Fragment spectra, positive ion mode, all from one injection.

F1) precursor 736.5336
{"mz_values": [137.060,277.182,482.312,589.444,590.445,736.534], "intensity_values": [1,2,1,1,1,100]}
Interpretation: Best ion formula, uncertain: C40H75NNaO9+. Class: Sphingolipids. A better scan would help confirm this. It comes off at 592 s.
Peak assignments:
736.534 precursor
589.444 C34H62NaO6+
482.312 C26H44NO7+
277.182 C20H23N+•
137.060 C8H9O2+

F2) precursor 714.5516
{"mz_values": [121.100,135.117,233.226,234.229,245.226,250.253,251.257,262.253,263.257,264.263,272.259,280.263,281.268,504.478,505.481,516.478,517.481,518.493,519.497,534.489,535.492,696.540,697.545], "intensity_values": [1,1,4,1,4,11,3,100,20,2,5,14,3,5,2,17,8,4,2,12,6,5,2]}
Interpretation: A weak lead: HexCer 34:2;O3, C40H75NO9, [M+H]+. It comes off at 593 s.
Peak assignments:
696.540 C40H74NO8+ (H2O lost)
534.489 C34H64NO3+
518.493 C34H64NO2+
516.478 C34H62NO2+
504.478 C33H62NO2+
280.263 C18H34NO+
272.259 C16H34NO2+
262.253 C18H32N+
250.253 C17H32N+

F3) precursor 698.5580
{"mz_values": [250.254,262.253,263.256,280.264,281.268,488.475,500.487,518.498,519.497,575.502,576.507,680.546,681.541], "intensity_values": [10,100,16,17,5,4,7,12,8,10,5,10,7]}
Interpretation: A weak lead: HexCer 34:2;O2, C40H75NO8, [M+H]+. A better scan would help confirm this. It comes off at 608 s.
Peak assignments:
680.546 C40H74NO7+ (H2O lost)
575.502 C37H67O4+
280.264 C18H34NO+
262.253 C18H32N+

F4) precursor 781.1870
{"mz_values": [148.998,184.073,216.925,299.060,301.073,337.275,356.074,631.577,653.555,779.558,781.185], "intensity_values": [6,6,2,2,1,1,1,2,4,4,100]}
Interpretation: Reads as siloxane background ion. A better scan would help confirm this. It comes off at 628 s.

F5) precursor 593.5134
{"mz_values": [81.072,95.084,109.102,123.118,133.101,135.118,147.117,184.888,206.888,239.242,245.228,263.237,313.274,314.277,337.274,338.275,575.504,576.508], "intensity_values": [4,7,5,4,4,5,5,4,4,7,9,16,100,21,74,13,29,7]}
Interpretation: Best ion formula, uncertain: C37H69O5+. It comes off at 633 s.
Peak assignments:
575.504 C37H67O4+ (H2O lost)
337.274 C21H37O3+
313.274 C19H37O3+
263.237 C18H31O+
147.117 C11H15+
109.102 C8H13+

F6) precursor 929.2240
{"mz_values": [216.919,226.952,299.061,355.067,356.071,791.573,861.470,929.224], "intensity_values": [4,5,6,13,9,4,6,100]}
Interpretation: Reads as siloxane background ion. A better scan would help confirm this. It comes off at 682 s.

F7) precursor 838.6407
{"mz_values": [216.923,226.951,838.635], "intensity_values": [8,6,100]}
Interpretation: The ion is C46H89NNaO10+. This ion alone may not settle the call. It comes off at 683 s.

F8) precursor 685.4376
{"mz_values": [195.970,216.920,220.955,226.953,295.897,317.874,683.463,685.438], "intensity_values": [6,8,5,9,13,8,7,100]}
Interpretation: Best ion formula, uncertain: C42H63NaO4P+. This ion alone may not settle the call. It comes off at 700 s.

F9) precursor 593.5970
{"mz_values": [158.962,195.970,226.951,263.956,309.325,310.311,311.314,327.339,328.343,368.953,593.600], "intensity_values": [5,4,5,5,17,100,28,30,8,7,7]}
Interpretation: Tentatively CCCCCCCCCCCCCCCCCC(=O)NCCNC(=O)CCCCCCCCCCCCCCCCC or a related isomer (C38H76N2O2, [M+H]+). A better scan would help confirm this. It comes off at 712 s.
Structure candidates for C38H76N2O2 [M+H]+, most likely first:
CCCCCCCCCCCCCCCCCC(=O)NCCNC(=O)CCCCCCCCCCCCCCCCC 68%
none of these 32%
Peak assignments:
593.600 precursor
310.311 C20H40NO+
309.325 C20H41N2+

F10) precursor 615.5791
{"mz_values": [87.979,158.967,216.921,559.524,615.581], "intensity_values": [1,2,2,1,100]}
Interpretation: Reads as inorganic or metal-containing ion. It comes off at 713 s.

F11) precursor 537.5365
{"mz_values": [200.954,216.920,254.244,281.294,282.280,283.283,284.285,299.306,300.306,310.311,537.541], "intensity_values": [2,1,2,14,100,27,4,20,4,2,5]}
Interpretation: Tentatively N-[2-(hexadecanoylamino)ethyl]hexadecanamide, CCCCCCCCCCCCCCCC(=O)NCCNC(=O)CCCCCCCCCCCCCCC or a related isomer (C34H68N2O2, [M+H]+). Class: Fatty Acyls. It comes off at 715 s.
Structure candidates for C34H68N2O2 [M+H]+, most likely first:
N-[2-(hexadecanoylamino)ethyl]hexadecanamide, CCCCCCCCCCCCCCCC(=O)NCCNC(=O)CCCCCCCCCCCCCCC 68%
none of these 32%
Peak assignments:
299.306 C18H39N2O+
282.280 C18H36NO+
281.294 C18H37N2+

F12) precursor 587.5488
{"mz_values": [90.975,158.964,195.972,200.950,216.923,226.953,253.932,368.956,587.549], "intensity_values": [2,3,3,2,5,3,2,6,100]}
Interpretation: The ion is C36H72N2NaO2+. This ion alone may not settle the call. It comes off at 782 s.

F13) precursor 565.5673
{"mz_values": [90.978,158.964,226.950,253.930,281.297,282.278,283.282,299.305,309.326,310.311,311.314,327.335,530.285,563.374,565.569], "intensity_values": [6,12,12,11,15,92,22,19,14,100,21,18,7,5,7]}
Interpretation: Tentatively N-[2-(hexadecanoylamino)ethyl]octadecanamide, CCCCCCCCCCCCCCCCCC(=O)NCCNC(=O)CCCCCCCCCCCCCCC or a related isomer (C36H72N2O2, [M+H]+). Class: Fatty Acyls. It comes off at 784 s.
Structure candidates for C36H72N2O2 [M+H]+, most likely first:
N-[2-(hexadecanoylamino)ethyl]octadecanamide, CCCCCCCCCCCCCCCCCC(=O)NCCNC(=O)CCCCCCCCCCCCCCC 55%
none of these 45%
Peak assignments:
565.569 precursor
327.335 C20H43N2O+
310.311 C20H40NO+
309.326 C20H41N2+
299.305 C18H39N2O+
282.278 C18H36NO+

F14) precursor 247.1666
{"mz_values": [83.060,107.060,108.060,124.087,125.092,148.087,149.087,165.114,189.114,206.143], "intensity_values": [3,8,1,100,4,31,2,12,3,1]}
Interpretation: Best ion formula, uncertain: C12H19N6+. It comes off at 788 s.
Peak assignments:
165.114 C8H13N4+ (C4H6N2 lost)
148.087 C8H10N3+ (C4H9N3 lost)
124.087 C6H10N3+
107.060 C6H7N2+

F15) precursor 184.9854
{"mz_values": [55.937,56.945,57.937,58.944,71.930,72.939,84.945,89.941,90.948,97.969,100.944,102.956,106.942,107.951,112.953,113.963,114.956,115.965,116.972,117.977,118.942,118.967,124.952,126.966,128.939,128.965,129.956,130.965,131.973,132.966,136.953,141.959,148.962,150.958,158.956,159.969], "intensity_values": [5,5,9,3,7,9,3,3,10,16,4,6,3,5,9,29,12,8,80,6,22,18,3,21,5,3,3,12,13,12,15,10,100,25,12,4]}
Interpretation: Reads as inorganic or metal-containing ion. It comes off at 796 s.

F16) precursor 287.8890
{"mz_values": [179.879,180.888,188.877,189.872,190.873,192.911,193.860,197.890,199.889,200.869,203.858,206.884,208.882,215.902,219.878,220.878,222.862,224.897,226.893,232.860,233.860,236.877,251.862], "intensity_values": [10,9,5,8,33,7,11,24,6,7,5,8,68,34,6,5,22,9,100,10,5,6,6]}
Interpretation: Reads as inorganic or metal-containing ion. It comes off at 799 s.

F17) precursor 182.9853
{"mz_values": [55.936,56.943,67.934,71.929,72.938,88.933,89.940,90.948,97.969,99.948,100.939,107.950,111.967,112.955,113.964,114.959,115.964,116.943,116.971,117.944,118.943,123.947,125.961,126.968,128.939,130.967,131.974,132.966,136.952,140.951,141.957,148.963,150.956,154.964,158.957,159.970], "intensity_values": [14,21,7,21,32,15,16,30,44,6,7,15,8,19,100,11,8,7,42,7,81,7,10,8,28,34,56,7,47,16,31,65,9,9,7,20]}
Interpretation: Reads as inorganic or metal-containing ion. It comes off at 799 s.

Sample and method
Source given for the study: food metagenome
Mass spectrometer: maXis
Study design: A reference collection of about 3500 food and beverage samples from the Global FoodOmics Project, analysed by untargeted LC-MS/MS to support a food-specific spectral search tool. The runs are not arranged as a controlled experiment with comparison groups.
Extract: ethanol
Method: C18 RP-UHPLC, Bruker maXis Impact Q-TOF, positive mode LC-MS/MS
Material: food and beverage
Title: Global Foodomics dataset 3500
